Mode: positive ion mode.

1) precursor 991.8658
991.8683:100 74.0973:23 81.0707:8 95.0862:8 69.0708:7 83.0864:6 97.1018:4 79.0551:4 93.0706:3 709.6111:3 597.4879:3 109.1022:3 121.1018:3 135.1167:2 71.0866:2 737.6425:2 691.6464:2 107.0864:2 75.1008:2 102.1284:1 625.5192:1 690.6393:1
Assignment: Best ion formula, uncertain: C63H116NaO6+. Retention time: 12.0 min. Collision energy 40.
Annotated peaks: 69.0708 = C5H9+; 71.0866 = C5H11+; 79.0551 = C6H7+; 81.0707 = C6H9+; 83.0864 = C6H11+; 93.0706 = C7H9+; 95.0862 = C7H11+; 97.1018 = C7H13+; 107.0864 = C8H11+; 109.1022 = C8H13+; 121.1018 = C9H13+; 135.1167 = C10H15+; 597.4879 = C37H66NaO4+; 625.5192 = C39H70NaO4+; 991.8683 = precursor

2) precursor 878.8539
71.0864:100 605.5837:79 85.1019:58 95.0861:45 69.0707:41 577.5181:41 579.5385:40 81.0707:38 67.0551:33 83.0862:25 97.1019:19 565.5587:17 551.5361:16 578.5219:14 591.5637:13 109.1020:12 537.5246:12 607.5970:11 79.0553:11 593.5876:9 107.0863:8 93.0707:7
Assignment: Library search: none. No formula scored well. Fragments with one fitting formula: 109.1020 C8H13+, 107.0863 C8H11+, 97.1019 C7H13+, 95.0861 C7H11+, 93.0707 C7H9+, 85.1019 C6H13+, 83.0862 C6H11+, 81.0707 C6H9+, 79.0553 C6H7+, 71.0864 C5H11+, 69.0707 C5H9+, 67.0551 C5H7+. Retention time: 11.9 min. Collision energy 40.

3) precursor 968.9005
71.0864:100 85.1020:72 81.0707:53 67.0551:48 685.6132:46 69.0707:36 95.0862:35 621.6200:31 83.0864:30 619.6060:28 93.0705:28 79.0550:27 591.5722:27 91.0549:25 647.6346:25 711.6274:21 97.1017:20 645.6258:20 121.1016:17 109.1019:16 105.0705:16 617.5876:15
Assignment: Best ion formula, uncertain: C61H119NNaO5+. This ion alone may not settle the call. Retention time: 12.0 min. Collision energy 40.
Annotated peaks: 67.0551 = C5H7+; 69.0707 = C5H9+; 71.0864 = C5H11+; 79.0550 = C6H7+; 81.0707 = C6H9+; 83.0864 = C6H11+; 85.1020 = C6H13+; 91.0549 = C7H7+; 93.0705 = C7H9+; 95.0862 = C7H11+; 97.1017 = C7H13+; 105.0705 = C8H9+; 109.1019 = C8H13+; 121.1016 = C9H13+; 591.5722 = C37H76NaO3+; 617.5876 = C39H78NaO3+; 621.6200 = C41H81O3+; 647.6346 = C41H84NaO3+; 685.6132 = C43H82NaO4+

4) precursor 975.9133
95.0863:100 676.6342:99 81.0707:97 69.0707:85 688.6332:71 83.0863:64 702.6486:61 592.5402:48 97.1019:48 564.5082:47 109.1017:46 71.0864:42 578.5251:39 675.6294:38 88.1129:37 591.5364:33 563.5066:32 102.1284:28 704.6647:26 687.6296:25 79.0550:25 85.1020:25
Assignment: Ion formula C62H120NO6+; adduct and structure open. Class: Glycerolipids. The selected precursor is its M+1 isotope peak. Retention time: 12.0 min. Collision energy 40.

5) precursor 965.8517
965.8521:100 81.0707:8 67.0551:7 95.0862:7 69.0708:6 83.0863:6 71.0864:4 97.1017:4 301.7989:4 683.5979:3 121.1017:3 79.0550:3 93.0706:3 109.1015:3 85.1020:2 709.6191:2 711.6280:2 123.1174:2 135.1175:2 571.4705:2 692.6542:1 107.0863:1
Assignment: Best ion formula, uncertain: C61H114NaO6+. Retention time: 12.0 min. Collision energy 40.
Annotated peaks: 67.0551 = C5H7+; 69.0708 = C5H9+; 71.0864 = C5H11+; 79.0550 = C6H7+; 81.0707 = C6H9+; 83.0863 = C6H11+; 85.1020 = C6H13+; 93.0706 = C7H9+; 95.0862 = C7H11+; 97.1017 = C7H13+; 107.0863 = C8H11+; 109.1015 = C8H13+; 121.1017 = C9H13+; 123.1174 = C9H15+; 135.1175 = C10H15+; 683.5979 = C43H80NaO4+; 965.8521 = precursor

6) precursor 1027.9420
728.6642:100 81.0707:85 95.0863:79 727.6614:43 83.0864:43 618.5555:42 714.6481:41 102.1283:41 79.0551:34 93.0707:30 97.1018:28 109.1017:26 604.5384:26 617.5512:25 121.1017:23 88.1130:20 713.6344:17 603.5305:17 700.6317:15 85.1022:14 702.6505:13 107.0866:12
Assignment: Best ion formula, uncertain: C65H123N2O6+. This ion alone may not settle the call. Retention time: 12.0 min. Collision energy 40.
Annotated peaks: 79.0551 = C6H7+; 81.0707 = C6H9+; 83.0864 = C6H11+; 85.1022 = C6H13+; 88.1130 = C5H14N+; 93.0707 = C7H9+; 95.0863 = C7H11+; 97.1018 = C7H13+; 102.1283 = C6H16N+; 107.0866 = C8H11+; 109.1017 = C8H13+; 121.1017 = C9H13+; 617.5512 = C35H73N2O6+; 713.6344 = C46H83NO4+•; 727.6614 = C43H87N2O6+

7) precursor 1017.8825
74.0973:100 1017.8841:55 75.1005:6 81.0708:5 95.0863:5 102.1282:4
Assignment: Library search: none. No formula scored well. Fragments with one fitting formula: 95.0863 C7H11+, 81.0708 C6H9+, 74.0973 C4H12N+. The spectrum may be mixed. Retention time: 12.0 min. Collision energy 40.

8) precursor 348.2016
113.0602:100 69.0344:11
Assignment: [M+NH4]+ of C16H26O7; a weak lead is Tetraethylene glycol dimethacrylate, C=C(C)C(=O)OCCOCCOCCOCCOC(=O)C(=C)C or something close to it. Class: Carboxylic acids and derivatives. Retention time: 12.0 min. Collision energy 40.
Annotated peaks: 69.0344 = C4H5O+; 113.0602 = C6H9O2+
Candidates for C16H26O7 [M+NH4]+, with the chance of each: Tetraethylene glycol dimethacrylate, C=C(C)C(=O)OCCOCCOCCOCCOC(=O)C(=C)C: 0.40; something else: 0.60

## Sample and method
Organism or sample type: Homo sapiens; Rickettsia parkeri
Mass spectrometer: Thermo Q Exactive HF hybrid Orbitrap
Time: 4 days
Material: A549 cells
Strain: A549
Treatment: Rickettsia parkeri infection
Study: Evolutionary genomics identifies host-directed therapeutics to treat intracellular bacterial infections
